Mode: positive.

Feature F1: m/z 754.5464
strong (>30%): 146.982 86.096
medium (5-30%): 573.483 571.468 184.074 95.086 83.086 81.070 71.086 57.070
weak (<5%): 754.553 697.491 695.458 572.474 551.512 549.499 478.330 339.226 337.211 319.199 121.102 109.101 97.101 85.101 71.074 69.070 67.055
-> Small ions: 95.086 C7H11+, 86.096 C5H12N+, 83.086 C6H11+, 81.070 C6H9+, 71.086 C5H11+, 57.070 C4H9+. tR 316 s.

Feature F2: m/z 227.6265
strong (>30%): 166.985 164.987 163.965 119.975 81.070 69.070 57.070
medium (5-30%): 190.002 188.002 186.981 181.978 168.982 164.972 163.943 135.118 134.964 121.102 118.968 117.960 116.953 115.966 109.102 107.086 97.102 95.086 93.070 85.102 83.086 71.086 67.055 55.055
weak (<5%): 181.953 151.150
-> No annotation. tR 320 s.

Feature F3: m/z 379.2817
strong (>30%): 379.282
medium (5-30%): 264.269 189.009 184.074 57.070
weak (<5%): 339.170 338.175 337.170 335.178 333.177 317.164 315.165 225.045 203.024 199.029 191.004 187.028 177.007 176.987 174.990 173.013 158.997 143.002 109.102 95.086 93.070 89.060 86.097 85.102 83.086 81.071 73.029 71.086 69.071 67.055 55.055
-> Small ions: 109.102 C8H13+, 95.086 C7H11+, 93.070 C7H9+, 89.060 C4H9O2+, 86.097 C5H12N+, 85.102 C6H13+, 83.086 C6H11+, 81.071 C6H9+, 73.029 C3H5O2+, 71.086 C5H11+, 69.071 C5H9+, 67.055 C5H7+, 57.070 C4H9+, 55.055 C4H7+. tR 315 s.

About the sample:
Organism: Mus musculus
MS platform: Q-Exactive
Preparation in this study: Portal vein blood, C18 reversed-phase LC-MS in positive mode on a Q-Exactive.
Material: portal vein blood
Method: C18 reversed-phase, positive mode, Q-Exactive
Genotype: LDLR knockout
Medium: high-fat diet
Treatment: air (control)
Latitude and longitude as deposited: 32.84 N, 117.26 W
Time: 4 weeks
Data set: Mouse Blood Metabolites
Accession: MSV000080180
